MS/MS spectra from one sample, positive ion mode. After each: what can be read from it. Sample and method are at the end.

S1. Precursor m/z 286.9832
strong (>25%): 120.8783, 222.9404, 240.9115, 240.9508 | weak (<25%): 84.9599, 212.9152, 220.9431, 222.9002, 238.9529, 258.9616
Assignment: Likely inorganic or metal-containing ion. Confidence 0.65. It comes off at 43 s.

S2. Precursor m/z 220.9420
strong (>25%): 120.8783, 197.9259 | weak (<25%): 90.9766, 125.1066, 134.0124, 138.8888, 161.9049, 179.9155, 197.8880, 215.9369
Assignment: Likely inorganic or metal-containing ion. Confidence 0.80. It comes off at 44 s.

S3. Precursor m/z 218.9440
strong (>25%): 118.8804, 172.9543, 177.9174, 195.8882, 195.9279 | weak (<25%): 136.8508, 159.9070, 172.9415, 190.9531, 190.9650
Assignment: Likely inorganic or metal-containing ion. Confidence 0.65. It comes off at 46 s.

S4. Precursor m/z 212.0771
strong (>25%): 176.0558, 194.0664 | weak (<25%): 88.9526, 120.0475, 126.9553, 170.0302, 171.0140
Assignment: Tentative formulas, best first: C7H18NO2S2+ (71% of fragment height). Neutral losses: H2O to 194.0664, 2 H2O to 176.0558. It comes off at 53 s.

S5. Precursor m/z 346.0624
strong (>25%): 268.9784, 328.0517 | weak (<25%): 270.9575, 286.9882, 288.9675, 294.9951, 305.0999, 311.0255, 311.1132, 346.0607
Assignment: Likely metal adduct ion. Confidence 0.57. It comes off at 171 s.

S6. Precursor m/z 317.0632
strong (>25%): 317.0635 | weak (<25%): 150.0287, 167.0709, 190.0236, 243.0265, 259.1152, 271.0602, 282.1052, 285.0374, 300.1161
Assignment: Ion formula probably C14H14NaO7+. Confidence 0.77. It comes off at 187 s.

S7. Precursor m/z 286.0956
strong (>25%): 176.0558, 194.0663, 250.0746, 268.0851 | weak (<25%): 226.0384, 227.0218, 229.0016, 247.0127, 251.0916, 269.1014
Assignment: Tentative formulas, best first: C9H20NO7S+ (70% of fragment height). The first would be C9H19NO7S as [M+H]+. Under C9H20NO7S+: fragment formulas: 268.0851 C9H18NO6S+, 250.0746 C9H16NO5S+, 194.0663 C6H12NO6+, 176.0558 C6H10NO5+. Neutral losses: H2O to 268.0851, 2 H2O to 250.0746. It comes off at 195 s.

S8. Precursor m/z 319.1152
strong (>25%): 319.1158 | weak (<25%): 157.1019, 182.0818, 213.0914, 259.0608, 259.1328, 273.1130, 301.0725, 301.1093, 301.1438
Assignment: Fragment formulas: 213.0914 C14H13O2+, 157.1019 C12H13+. Ion formula probably C15H20NaO6+. It comes off at 224 s.

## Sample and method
Source given for the study: environmental samples
Mass spectrometer: Q Exactive
Preparation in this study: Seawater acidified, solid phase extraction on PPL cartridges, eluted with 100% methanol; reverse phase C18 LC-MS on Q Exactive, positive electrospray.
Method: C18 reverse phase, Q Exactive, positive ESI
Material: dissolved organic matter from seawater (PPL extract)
Extract: solid phase extraction (PPL), methanol
Study: Lab ETNP 2017 and 2018
